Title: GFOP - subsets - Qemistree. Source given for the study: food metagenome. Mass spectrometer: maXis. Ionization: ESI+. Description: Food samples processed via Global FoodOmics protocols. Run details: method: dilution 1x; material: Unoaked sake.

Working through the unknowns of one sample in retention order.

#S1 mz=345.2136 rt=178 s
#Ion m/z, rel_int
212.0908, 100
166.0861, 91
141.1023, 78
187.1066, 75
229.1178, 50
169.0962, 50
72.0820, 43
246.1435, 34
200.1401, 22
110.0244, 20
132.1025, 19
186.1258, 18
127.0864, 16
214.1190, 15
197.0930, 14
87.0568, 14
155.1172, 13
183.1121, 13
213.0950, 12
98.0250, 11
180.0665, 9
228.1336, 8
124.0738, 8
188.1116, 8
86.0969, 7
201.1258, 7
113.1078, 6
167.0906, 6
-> Likely formula C15H28N4O5 ([M+H]+, ion C15H29N4O5+). (p = 0.98).
Chance of each structure for C15H28N4O5 [M+H]+: Val-Asn-Leu, CC(C)CC(NC(=O)C(CC(N)=O)NC(=O)C(N)C(C)C)C(=O)O, p=0.15; Val-Asn-Ile, CCC(C)C(NC(=O)C(CC(N)=O)NC(=O)C(N)C(C)C)C(=O)O, p=0.05; other, p=0.80
Peaks: m/z 229.1178 C10H17N2O4+ (loss of C5H12N2O); m/z 228.1336 C10H18N3O3+ (loss of C5H11NO2); m/z 214.1190 C9H16N3O3+ (loss of C6H13NO2); m/z 212.0908 C8H12N4O3+•; m/z 200.1401 C9H18N3O2+ (loss of C6H11NO3); m/z 197.0930 C9H13N2O3+ (loss of C6H16N2O2); m/z 183.1121 C9H15N2O2+ (loss of C6H14N2O3); m/z 180.0665 C9H10NO3+ (loss of C6H19N3O2); m/z 166.0861 C9H12NO2+ (loss of C6H17N3O3); m/z 155.1172 C8H15N2O+ (loss of C7H14N2O4); m/z 141.1023 C7H13N2O+; m/z 132.1025 C6H14NO2+; m/z 127.0864 C6H11N2O+; m/z 113.1078 C6H13N2+; m/z 110.0244 C5H4NO2+; m/z 86.0969 C5H12N+

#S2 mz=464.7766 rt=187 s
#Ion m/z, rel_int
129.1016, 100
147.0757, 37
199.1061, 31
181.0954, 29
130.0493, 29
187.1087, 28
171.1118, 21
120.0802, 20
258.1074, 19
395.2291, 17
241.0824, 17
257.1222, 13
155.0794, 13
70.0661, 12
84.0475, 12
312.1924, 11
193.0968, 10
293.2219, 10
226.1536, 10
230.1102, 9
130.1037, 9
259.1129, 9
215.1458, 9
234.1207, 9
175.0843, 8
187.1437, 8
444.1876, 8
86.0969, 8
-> Small ions: 86.0969 C5H12N+.

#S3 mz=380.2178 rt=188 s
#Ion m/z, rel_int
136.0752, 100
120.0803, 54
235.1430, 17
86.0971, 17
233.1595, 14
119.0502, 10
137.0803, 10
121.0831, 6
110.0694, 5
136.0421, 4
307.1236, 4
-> Tentatively Tyr-Val-Val, CC(C)C(NC(=O)C(NC(=O)C(N)Cc1ccc(O)cc1)C(C)C)C(=O)O or a related isomer (C19H29N3O5, [M+H]+). (p = 0.52).
Chance of each structure for C19H29N3O5 [M+H]+: Tyr-Val-Val, CC(C)C(NC(=O)C(NC(=O)C(N)Cc1ccc(O)cc1)C(C)C)C(=O)O, p=0.35; other, p=0.65
Peaks: m/z 136.0752 C8H10NO+; m/z 120.0803 C8H10N+; m/z 119.0502 C8H7O+; m/z 86.0971 C5H12N+

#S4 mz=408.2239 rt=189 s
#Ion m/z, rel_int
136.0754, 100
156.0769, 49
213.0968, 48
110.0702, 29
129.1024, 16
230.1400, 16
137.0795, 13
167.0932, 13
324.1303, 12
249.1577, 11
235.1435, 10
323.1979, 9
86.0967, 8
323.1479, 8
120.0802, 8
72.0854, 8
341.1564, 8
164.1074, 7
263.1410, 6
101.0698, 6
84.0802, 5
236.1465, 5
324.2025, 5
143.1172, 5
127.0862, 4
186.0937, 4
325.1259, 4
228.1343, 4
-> Small ions: 164.1074 C10H14NO+, 156.0769 C6H10N3O2+, 129.1024 C6H13N2O+, 86.0967 C5H12N+, 84.0802 C5H10N+.

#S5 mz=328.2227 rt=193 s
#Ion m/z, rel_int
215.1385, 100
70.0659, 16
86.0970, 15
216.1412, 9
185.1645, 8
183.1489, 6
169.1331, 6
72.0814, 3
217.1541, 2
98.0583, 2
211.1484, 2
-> Tentatively CCC(C)C(NC(=O)C1CCCN1C(=O)C(N)C(C)C)C(=O)O or a related isomer (C16H29N3O4, [M+H]+). (p = 0.52).
Chance of each structure for C16H29N3O4 [M+H]+: Ile-Pro-Val, CCC(C)C(N)C(=O)N1CCCC1C(=O)NC(C(=O)O)C(C)C, p=0.28; Leu-Pro-Val, CC(C)CC(N)C(=O)N1CCCC1C(=O)NC(C(=O)O)C(C)C, p=0.10; CCC(C)C(NC(=O)C1CCCN1C(=O)C(N)C(C)C)C(=O)O, p=0.03; other, p=0.59
Peaks: m/z 215.1385 C10H19N2O3+ (loss of C6H11NO); m/z 185.1645 C10H21N2O+ (loss of C6H9NO3); m/z 183.1489 C10H19N2O+ (loss of C6H11NO3); m/z 169.1331 C9H17N2O+ (loss of C7H13NO3); m/z 86.0970 C5H12N+; m/z 70.0659 C4H8N+

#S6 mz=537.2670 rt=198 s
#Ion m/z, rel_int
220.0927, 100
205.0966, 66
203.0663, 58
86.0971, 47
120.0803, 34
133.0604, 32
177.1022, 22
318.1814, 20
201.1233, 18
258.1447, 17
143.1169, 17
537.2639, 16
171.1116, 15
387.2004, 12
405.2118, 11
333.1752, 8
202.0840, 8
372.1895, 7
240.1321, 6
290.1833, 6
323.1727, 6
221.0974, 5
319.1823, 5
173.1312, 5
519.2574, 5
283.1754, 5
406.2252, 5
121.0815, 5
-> Likely formula C24H36N6O8 ([M+H]+, ion C24H37N6O8+). (p = 0.72).
Chance of each structure for C24H36N6O8 [M+H]+: CCC(C)C(NC(=O)C(N)CC(N)=O)C(=O)NCC(=O)NC(Cc1ccccc1)C(=O)NC(CO)C(=O)O, p=0.05; CCC(C)C(NC(=O)CNC(=O)C(N)Cc1ccccc1)C(=O)NC(CC(N)=O)C(=O)NC(CO)C(=O)O (in silico), p=0.05; other, p=0.90
Peaks: m/z 537.2639 C24H37N6O8+ precursor; m/z 519.2574 C24H35N6O7+ (loss of H2O); m/z 406.2252 C23H28N5O2+ (loss of CH9NO6); m/z 405.2118 C17H31N3O8+•; m/z 323.1727 C15H23N4O4+; m/z 318.1814 C17H24N3O3+; m/z 290.1833 C11H24N5O4+; m/z 283.1754 C12H27O7+; m/z 258.1447 C11H20N3O4+; m/z 220.0927 C7H14N3O5+; m/z 205.0966 C11H13N2O2+; m/z 203.0663 C7H11N2O5+; m/z 201.1233 C9H17N2O3+; m/z 177.1022 C10H13N2O+; m/z 133.0604 C4H9N2O3+; m/z 120.0803 C8H10N+; m/z 86.0971 C5H12N+

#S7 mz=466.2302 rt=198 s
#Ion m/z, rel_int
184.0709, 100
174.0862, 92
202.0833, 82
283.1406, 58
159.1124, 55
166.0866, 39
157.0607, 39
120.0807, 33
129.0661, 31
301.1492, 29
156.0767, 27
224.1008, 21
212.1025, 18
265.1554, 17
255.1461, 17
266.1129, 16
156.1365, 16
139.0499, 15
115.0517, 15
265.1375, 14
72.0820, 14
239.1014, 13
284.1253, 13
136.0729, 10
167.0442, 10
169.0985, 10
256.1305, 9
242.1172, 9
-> Small ions: 157.0607 C6H9N2O3+, 156.0767 C6H10N3O2+, 139.0499 C6H7N2O2+, 129.0661 C5H9N2O2+, 120.0807 C8H10N+. Possible markers: 120.0807 (phenylalanine immonium).

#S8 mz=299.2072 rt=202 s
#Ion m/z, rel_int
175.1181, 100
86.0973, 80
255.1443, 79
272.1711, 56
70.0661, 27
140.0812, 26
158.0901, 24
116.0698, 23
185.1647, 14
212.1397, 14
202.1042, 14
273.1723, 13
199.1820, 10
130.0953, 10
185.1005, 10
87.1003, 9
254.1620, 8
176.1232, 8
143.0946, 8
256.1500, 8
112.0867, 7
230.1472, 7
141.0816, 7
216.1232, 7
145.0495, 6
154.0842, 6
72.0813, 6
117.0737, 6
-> Small ions: 112.0867 C5H10N3+, 72.0813 C4H10N+.

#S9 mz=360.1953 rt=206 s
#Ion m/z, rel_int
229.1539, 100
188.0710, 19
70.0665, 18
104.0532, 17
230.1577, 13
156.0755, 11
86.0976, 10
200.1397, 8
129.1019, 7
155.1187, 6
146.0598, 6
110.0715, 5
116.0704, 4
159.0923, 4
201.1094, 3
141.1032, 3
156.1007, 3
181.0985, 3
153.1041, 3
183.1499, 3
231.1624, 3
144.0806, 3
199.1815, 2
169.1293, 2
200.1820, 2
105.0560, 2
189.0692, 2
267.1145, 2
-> Ion formula C16H30N3O4S+; adduct and structure open.

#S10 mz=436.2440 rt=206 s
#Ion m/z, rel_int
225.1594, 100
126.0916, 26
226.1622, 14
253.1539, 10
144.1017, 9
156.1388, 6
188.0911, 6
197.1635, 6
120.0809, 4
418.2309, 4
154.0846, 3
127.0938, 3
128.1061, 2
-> Likely formula C22H33N3O6 ([M+H]+, ion C22H34N3O6+). Likely class: Carboxylic acids and derivatives. (p = 0.88).
Peaks: m/z 253.1539 C13H21N2O3+ (loss of C9H13NO3); m/z 225.1594 C12H21N2O2+; m/z 188.0911 C8H14NO4+; m/z 156.1388 C9H18NO+; m/z 144.1017 C7H14NO2+; m/z 126.0916 C7H12NO+

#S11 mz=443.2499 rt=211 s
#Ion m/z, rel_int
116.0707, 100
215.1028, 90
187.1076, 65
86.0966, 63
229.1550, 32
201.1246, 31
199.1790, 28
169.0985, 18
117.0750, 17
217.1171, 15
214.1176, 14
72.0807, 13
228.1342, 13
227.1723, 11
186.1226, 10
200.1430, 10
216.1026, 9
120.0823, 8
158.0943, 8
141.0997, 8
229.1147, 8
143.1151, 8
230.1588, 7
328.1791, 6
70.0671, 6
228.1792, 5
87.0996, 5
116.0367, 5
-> Likely formula C20H34N4O7 ([M+H]+, ion C20H35N4O7+). (p = 0.78).
Peaks: m/z 229.1550 C11H21N2O3+; m/z 229.1147 C5H17N4O6+; m/z 228.1342 C10H18N3O3+; m/z 216.1026 C13H14NO2+; m/z 215.1028 C9H15N2O4+; m/z 201.1246 C9H17N2O3+; m/z 200.1430 C14H18N+; m/z 187.1076 C8H15N2O3+; m/z 116.0707 C5H10NO2+; m/z 86.0966 C5H12N+; m/z 72.0807 C4H10N+

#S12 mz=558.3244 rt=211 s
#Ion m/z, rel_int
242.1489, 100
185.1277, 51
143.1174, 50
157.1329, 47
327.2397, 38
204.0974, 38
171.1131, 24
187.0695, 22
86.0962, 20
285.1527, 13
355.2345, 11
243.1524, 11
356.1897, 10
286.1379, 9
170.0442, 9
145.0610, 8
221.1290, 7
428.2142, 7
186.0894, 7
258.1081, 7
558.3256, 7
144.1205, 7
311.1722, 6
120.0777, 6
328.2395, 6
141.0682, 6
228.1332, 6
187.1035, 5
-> Tentative composition C24H44N7O8+. (p = 0.59).
Chance of each structure for C24H43N7O8 [M+H]+: CC(C)CC(NC(=O)C(NC(=O)C(C)NC(=O)C(C)N)C(C)C)C(=O)NC(CC(N)=O)C(=O)NC(C)C(=O)O, p=0.15; CCC(C)C(NC(=O)C(CC(C)C)NC(=O)CNC(=O)C(C)N)C(=O)NCC(=O)NC(CCC(N)=O)C(=O)O, p=0.05; CCC(C)C(NC(=O)CNC(=O)C(N)CC(C)C)C(=O)NC(C)C(=O)NCC(=O)NC(CCC(N)=O)C(=O)O, p=0.05; CCC(C)C(NC(=O)C(N)CCC(N)=O)C(=O)NC(C(=O)NC(C)C(=O)NC(CC(N)=O)C(=O)O)C(C)CC, p=0.04; other, p=0.71
Peaks: m/z 558.3256 C24H44N7O8+ precursor; m/z 428.2142 C18H30N5O7+ (loss of C6H14N2O); m/z 356.1897 C10H26N7O7+; m/z 328.2395 C20H30N3O+; m/z 327.2397 C16H31N4O3+; m/z 311.1722 C14H23N4O4+; m/z 285.1527 C7H21N6O6+; m/z 258.1081 C10H16N3O5+; m/z 242.1489 C9H18N6O2+•; m/z 221.1290 C12H17N2O2+; m/z 204.0974 C7H14N3O4+; m/z 187.0695 C5H9N5O3+•; m/z 171.1131 C8H15N2O2+; m/z 170.0442 C7H8NO4+; m/z 157.1329 C8H17N2O+; m/z 145.0610 C5H9N2O3+; m/z 143.1174 C7H15N2O+; m/z 120.0777 C3H10N3O2+; m/z 86.0962 C5H12N+

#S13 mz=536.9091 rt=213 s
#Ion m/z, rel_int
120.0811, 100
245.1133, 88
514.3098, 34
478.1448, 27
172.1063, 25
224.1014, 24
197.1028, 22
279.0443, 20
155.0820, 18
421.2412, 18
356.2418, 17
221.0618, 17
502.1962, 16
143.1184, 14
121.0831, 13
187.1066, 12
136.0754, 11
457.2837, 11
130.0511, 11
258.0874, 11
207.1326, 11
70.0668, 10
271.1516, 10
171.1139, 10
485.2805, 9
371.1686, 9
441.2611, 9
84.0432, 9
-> Small ions: 155.0820 C7H11N2O2+, 143.1184 C7H15N2O+, 120.0811 C8H10N+. Possible markers: 120.0811 (phenylalanine immonium).

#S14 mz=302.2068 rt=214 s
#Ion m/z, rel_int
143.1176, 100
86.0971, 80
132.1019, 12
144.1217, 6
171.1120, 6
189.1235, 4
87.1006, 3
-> Tentatively Gly-Leu-Ile, CCC(C)C(NC(=O)C(CC(C)C)NC(=O)CN)C(=O)O or a related isomer (C14H27N3O4, [M+H]+). (p = 0.50).
Chance of each structure for C14H27N3O4 [M+H]+: Gly-Ile-Ile, CCC(C)C(NC(=O)C(NC(=O)CN)C(C)CC)C(=O)O, p=0.17; Gly-Leu-Ile, CCC(C)C(NC(=O)C(CC(C)C)NC(=O)CN)C(=O)O, p=0.05; Gly-Ile-Leu, CCC(C)C(NC(=O)CN)C(=O)NC(CC(C)C)C(=O)O, p=0.04; other, p=0.74
Peaks: m/z 143.1176 C7H15N2O+ (loss of C7H13NO3); m/z 132.1019 C6H14NO2+ (loss of C8H14N2O2); m/z 86.0971 C5H12N+

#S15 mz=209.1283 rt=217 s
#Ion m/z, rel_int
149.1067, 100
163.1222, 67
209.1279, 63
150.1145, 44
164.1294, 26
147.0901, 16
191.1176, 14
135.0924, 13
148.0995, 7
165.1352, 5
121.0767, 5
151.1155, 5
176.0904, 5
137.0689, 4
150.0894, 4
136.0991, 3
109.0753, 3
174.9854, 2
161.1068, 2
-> Tentative composition C11H17N2O2+. The call may need more than this one scan. (p = 0.80).
Peaks: m/z 209.1279 C11H17N2O2+ precursor; m/z 191.1176 C11H15N2O+ (loss of H2O); m/z 163.1222 C10H15N2+ (loss of CH2O2); m/z 150.1145 C9H14N2+•; m/z 149.1067 C9H13N2+ (loss of C2H4O2); m/z 135.0924 C8H11N2+ (loss of C3H6O2); m/z 121.0767 C7H9N2+ (loss of C4H8O2)

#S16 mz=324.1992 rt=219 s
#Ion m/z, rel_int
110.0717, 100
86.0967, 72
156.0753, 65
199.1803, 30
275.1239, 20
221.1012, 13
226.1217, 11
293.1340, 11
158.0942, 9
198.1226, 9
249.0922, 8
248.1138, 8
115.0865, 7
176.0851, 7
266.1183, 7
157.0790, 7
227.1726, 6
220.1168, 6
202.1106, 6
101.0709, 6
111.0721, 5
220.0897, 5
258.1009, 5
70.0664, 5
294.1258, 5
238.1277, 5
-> Small ions: 115.0865 C5H11N2O+, 101.0709 C4H9N2O+, 86.0967 C5H12N+. Possible markers: 86.0967 (leucine or isoleucine immonium).

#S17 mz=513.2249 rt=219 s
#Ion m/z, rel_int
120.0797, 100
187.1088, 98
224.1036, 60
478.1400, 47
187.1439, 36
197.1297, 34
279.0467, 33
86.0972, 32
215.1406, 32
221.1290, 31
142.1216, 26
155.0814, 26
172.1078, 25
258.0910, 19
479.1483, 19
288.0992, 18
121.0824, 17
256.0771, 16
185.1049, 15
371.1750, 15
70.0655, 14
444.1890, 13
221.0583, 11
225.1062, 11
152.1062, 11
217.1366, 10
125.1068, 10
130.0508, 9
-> Small ions: 172.1078 C7H14N3O2+, 155.0814 C7H11N2O2+, 125.1068 C7H13N2+, 86.0972 C5H12N+, 70.0655 C4H8N+. Possible markers: 86.0972 (leucine or isoleucine immonium).

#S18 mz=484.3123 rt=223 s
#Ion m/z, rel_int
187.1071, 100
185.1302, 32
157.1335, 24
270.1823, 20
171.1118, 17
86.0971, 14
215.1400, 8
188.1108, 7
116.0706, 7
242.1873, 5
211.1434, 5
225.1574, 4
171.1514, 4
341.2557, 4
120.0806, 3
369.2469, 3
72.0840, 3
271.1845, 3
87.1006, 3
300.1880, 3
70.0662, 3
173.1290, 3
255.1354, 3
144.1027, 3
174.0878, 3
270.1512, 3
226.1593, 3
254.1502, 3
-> Tentative composition C23H42N5O6+. (p = 0.83).
Peaks: m/z 270.1823 C13H24N3O3+; m/z 242.1873 C12H24N3O2+; m/z 215.1400 C10H19N2O3+; m/z 187.1071 C8H15N2O3+; m/z 157.1335 C8H17N2O+; m/z 116.0706 C5H10NO2+; m/z 86.0971 C5H12N+

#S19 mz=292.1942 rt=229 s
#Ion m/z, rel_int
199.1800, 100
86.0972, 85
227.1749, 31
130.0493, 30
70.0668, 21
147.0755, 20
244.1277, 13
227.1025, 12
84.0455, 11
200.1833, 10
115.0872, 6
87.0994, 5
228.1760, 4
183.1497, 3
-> Small ions: 86.0972 C5H12N+. Possible markers: 86.0972 (leucine or isoleucine immonium).
